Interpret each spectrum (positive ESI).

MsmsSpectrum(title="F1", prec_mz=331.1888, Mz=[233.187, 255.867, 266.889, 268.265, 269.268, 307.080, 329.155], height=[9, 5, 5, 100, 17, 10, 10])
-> Ion formula probably C18H28NaO4+. This ion alone may not settle the call. Much of the strong signal is not assigned to this ion. tR 360 s.

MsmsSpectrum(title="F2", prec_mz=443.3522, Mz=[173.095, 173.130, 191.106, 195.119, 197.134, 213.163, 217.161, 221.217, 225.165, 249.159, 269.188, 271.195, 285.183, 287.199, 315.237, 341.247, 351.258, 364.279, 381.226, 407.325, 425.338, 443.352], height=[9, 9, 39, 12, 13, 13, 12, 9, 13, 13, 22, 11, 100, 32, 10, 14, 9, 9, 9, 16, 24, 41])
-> The ion is C29H47O3+. tR 366 s.

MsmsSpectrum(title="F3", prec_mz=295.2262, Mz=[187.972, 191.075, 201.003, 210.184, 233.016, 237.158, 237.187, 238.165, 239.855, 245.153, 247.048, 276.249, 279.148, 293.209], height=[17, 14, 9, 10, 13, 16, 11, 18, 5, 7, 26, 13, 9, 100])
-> Ion formula probably C18H31O3+. This ion alone may not settle the call. Much of the strong signal is not assigned to this ion. tR 367 s.

MsmsSpectrum(title="F4", prec_mz=238.1436, Mz=[178.122, 179.126, 227.111], height=[100, 18, 3], assignment=["C11H16NO+ (loss of C2H4O2)", "", ""])
-> Likely formula C13H19NO3 ([M+H]+, ion C13H20NO3+). This scan alone may not settle the call. Confidence 0.83. tR 294 s.

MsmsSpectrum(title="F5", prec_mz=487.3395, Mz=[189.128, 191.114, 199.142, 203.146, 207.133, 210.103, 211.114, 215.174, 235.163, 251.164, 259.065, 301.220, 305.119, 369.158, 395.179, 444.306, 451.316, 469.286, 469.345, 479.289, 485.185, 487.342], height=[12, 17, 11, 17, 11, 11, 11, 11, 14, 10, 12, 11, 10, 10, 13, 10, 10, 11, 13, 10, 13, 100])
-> Ion formula probably C30H47O5+. This scan alone may not settle the call. Much of the strong signal is not assigned to this ion. tR 352 s.

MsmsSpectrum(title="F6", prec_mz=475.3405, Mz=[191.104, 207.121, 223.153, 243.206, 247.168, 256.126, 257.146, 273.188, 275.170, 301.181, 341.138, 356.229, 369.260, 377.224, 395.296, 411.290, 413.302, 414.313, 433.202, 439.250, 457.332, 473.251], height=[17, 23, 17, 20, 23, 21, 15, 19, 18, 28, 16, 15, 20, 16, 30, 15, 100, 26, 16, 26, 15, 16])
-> The ion is C29H47O5+. This scan alone may not settle the call. Much of the strong signal is not assigned to this ion. tR 303 s.

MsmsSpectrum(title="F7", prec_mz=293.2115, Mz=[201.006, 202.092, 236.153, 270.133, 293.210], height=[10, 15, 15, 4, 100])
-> Ion formula probably C18H29O3+. This scan alone may not settle the call. tR 377 s.

MsmsSpectrum(title="F8", prec_mz=337.2371, Mz=[175.107, 177.092, 189.138, 191.107, 191.144, 203.141, 209.153, 213.163, 217.152, 221.156, 235.168, 245.226, 255.210, 256.212, 256.262, 265.191, 273.220, 283.203, 291.231, 293.233, 301.215, 302.216], height=[21, 19, 15, 18, 28, 19, 21, 29, 12, 12, 28, 27, 80, 25, 31, 21, 58, 45, 100, 13, 47, 21], assignment=["", "", "", "C12H15O2+", "C13H19O+", "", "C13H21O2+", "", "", "", "C15H23O2+", "C18H29+ (loss of C2H4O4)", "C19H27+ (loss of CH6O4)", "", "", "", "C19H29O+ (loss of CH2O2 + H2O)", "", "C19H31O2+ (loss of CH2O2)", "", "C20H29O2+ (loss of 2 H2O)", ""])
-> The ion is C20H33O4+. This scan alone may not settle the call. Confidence 0.97. tR 358 s.
Structure candidates, most likely first: PGB1, CCCCCC(O)C=CC1=C(CCCCCCC(=O)O)C(=O)CC1 as [M+H]+: 0.05; Salvicin, CC(=CCO)CCC1(C)C(C)CC(O)C2(C)C(C(=O)O)=CCCC12 as [M+H]+: 0.05; alprostadil, CCCCCC(O)C=CC1C(O)CC(=O)C1CCCCCCC(=O)O as [M+H-H2O]+: 0.03; other: 0.87

MsmsSpectrum(title="F9", prec_mz=315.1591, Mz=[171.075, 172.122, 175.072, 184.060, 187.075, 188.080, 195.114, 197.094, 199.074, 200.078, 209.133, 213.090, 214.096, 225.125, 226.133, 227.107, 227.140, 228.148, 251.152, 253.152, 269.157, 315.158], height=[5, 2, 2, 2, 100, 15, 2, 6, 23, 4, 2, 45, 7, 9, 4, 3, 4, 3, 4, 2, 6, 6], assignment=["", "", "", "", "C12H11O2+", "", "", "", "", "", "", "C14H13O2+", "", "", "", "", "", "", "", "", "", "C19H23O4+ precursor"])
-> Likely formula C19H22O4 ([M+H]+, ion C19H23O4+). This scan alone may not settle the call. Confidence 0.77. tR 299 s.

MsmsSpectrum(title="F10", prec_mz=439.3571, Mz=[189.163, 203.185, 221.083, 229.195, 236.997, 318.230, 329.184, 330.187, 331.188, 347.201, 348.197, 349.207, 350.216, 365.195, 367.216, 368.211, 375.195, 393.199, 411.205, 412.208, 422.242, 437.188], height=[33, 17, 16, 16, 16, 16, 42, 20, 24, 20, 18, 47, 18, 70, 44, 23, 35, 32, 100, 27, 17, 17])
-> The ion is C30H47O2+. This scan alone may not settle the call. Much of the strong signal is not assigned to this ion. tR 359 s.

MsmsSpectrum(title="F11", prec_mz=345.1693, Mz=[176.082, 177.053, 203.068, 209.131, 211.109, 217.086, 218.091, 229.087, 230.087, 235.152, 237.159, 238.136, 243.101, 253.160, 254.157, 271.162, 281.048, 281.150, 285.146, 299.167, 300.159, 313.177], height=[5, 11, 8, 4, 4, 100, 30, 15, 6, 6, 5, 4, 30, 6, 6, 5, 4, 4, 6, 12, 4, 8], assignment=["", "", "", "", "", "C13H13O3+", "", "C14H13O3+", "", "", "", "", "C15H15O3+", "", "", "", "", "", "", "", "", ""])
-> Likely formula C20H24O5 ([M+H]+, ion C20H25O5+). Likely class: Prenol lipids. This scan alone may not settle the call. Confidence 0.93. tR 291 s.
Structure candidates for C20H24O5 [M+H]+, most likely first: CC(C(=O)O)c1ccc2c(c1)C(=O)CC1C(C)(C(=O)O)CCCC21C (in silico): 0.17; CC1(C(=O)O)CCCC2(C)C3=C(CCC12)C(=O)C1=C(CC3)C(=O)OC1: 0.05; other: 0.78

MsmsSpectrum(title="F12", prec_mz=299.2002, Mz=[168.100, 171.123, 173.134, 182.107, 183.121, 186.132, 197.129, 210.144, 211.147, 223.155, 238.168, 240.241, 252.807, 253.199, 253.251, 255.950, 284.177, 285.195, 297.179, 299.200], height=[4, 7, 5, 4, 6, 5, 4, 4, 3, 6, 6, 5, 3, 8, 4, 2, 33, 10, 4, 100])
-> Ion formula probably C20H27O2+. tR 330 s.

MsmsSpectrum(title="F13", prec_mz=534.2330, Mz=[168.091, 179.071, 179.099, 181.096, 185.093, 187.111, 197.095, 199.114, 211.111, 213.096, 215.107, 216.110, 216.145, 225.092, 243.103, 249.120, 261.112, 267.137, 278.130, 287.106, 311.127, 323.134], height=[11, 10, 13, 10, 10, 8, 41, 8, 9, 29, 100, 15, 12, 36, 68, 18, 17, 13, 10, 9, 9, 17], assignment=["", "C10H11O3+", "", "", "", "C13H15O+", "", "", "C15H15O+", "C7H17O7+", "C14H15O2+", "", "", "C15H13O2+", "", "", "C15H17O4+", "C18H19O2+", "", "C20H15O2+", "C19H19O4+", "C13H23O9+"])
-> Likely formula C27H32O10 ([M+NH4]+, ion C27H36NO10+). Confidence 0.81. tR 304 s.
Structure candidates for C27H32O10 [M+NH4]+, most likely first: C=C1C(=O)OC2C1C(OC(=O)C(=CC)COC(=O)C(=CC)CO)CC1(CO1)C1C(OC(C)=O)C=C(C)C21: 0.30; C=C1C(=O)OC2C1C(OC(=O)C(=CC)COC(C)=O)CC1(CO1)C1C(OC(=O)C(=CC)CO)C=C(C)C21: 0.17; other: 0.53

MsmsSpectrum(title="F14", prec_mz=846.4420, Mz=[281.136, 282.141, 295.110, 296.122, 415.211, 416.213, 437.194, 438.202, 519.067, 564.128, 619.865, 629.562, 808.005, 809.006], height=[32, 6, 4, 2, 76, 22, 100, 5, 2, 2, 2, 3, 32, 5], assignment=["", "", "", "", "C24H31O6+", "", "C26H29O6+", "", "", "", "", "", "", ""])
-> Ion formula probably C48H64NO12+. This ion alone may not settle the call. Confidence 0.76. tR 350 s.

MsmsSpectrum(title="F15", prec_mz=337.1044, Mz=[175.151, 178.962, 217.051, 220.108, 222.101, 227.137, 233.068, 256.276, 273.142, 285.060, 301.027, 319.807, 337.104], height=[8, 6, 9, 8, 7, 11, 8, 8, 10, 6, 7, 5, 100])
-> Ion formula probably C18H18NaO5+. This ion alone may not settle the call. tR 363 s.

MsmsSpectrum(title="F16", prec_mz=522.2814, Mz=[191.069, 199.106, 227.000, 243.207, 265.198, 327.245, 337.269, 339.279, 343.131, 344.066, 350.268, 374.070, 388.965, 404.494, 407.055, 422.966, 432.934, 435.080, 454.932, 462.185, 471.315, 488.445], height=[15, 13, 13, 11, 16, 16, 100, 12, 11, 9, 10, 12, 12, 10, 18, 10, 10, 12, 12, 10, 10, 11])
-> Ion formula probably C24H45NO9P+. This scan alone may not settle the call. tR 364 s.

MsmsSpectrum(title="F17", prec_mz=387.1927, Mz=[175.015, 176.018, 177.022, 185.130, 227.046, 228.053, 231.078, 232.083, 249.085, 275.068, 276.075, 331.130, 332.131], height=[90, 7, 3, 2, 16, 3, 31, 5, 3, 50, 5, 100, 7], assignment=["C6H8O4P+", "", "", "", "C10H12O4P+", "", "C10H16O4P+", "", "", "C11H16O6P+", "", "C15H24O6P+ (loss of C4H8)", ""])
-> Ion formula probably C19H32O6P+. Confidence 0.66. tR 343 s.
Structure candidates for C19H31O6P [M+H]+, most likely first: CC(C)(C)c1ccc(OP2(=O)OCC(CO)(CO)CO2)c(C(C)(C)C)c1 (in silico): 0.18; other: 0.82

MsmsSpectrum(title="F18", prec_mz=280.1898, Mz=[195.087, 199.086, 200.197, 204.896, 209.108, 216.142, 219.057, 224.128, 225.132, 226.141, 233.133, 261.215, 280.190], height=[7, 2, 3, 4, 4, 3, 3, 100, 14, 2, 2, 6, 45], assignment=["", "", "", "", "", "", "", "C12H18NO3+ (loss of C4H8)", "", "", "", "", "C16H26NO3+ precursor"])
-> Likely formula C16H25NO3 ([M+H]+, ion C16H26NO3+). This scan alone may not settle the call. Confidence 0.72. tR 387 s.

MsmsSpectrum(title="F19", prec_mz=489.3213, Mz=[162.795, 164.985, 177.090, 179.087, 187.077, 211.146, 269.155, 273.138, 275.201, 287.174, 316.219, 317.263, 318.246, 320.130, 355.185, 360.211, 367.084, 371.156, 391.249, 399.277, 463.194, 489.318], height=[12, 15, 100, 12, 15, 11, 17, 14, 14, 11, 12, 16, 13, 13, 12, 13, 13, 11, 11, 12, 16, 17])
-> Ion formula probably C29H45O6+. This scan alone may not settle the call. tR 309 s.

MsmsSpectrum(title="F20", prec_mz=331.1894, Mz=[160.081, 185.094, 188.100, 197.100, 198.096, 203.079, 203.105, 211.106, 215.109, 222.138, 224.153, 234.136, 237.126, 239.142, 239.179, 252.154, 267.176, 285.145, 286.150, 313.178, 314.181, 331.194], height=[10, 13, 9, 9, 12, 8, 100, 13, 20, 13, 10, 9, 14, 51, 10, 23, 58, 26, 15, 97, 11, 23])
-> The ion is C20H27O4+. This scan alone may not settle the call. tR 291 s.

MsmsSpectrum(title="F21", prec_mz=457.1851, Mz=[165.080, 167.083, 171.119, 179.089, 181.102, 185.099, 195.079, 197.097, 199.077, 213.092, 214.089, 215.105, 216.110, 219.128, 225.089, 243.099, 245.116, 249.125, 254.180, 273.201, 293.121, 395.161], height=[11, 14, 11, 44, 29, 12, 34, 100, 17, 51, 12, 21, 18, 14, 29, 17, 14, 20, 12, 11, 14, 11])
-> Ion formula probably C25H29O8+. This scan alone may not settle the call. tR 303 s.

MsmsSpectrum(title="F22", prec_mz=274.2739, Mz=[202.097, 212.236, 230.251, 231.249, 251.115, 256.262, 257.112, 257.266, 258.750, 268.096, 271.962, 274.274], height=[1, 7, 4, 2, 1, 25, 2, 6, 1, 1, 1, 100], assignment=["", "", "", "", "", "C16H34NO+ (loss of H2O)", "", "", "", "", "", "C16H36NO2+ precursor"])
-> Likely formula C16H35NO2 ([M+H]+, ion C16H36NO2+). This scan alone may not settle the call. Confidence 0.72. tR 317 s.

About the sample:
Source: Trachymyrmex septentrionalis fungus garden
MS platform: maXis
Method: C18 reversed phase, ESI, maXis Q-TOF
Material: fungus garden
Extract: dichloromethane/methanol
Dataset: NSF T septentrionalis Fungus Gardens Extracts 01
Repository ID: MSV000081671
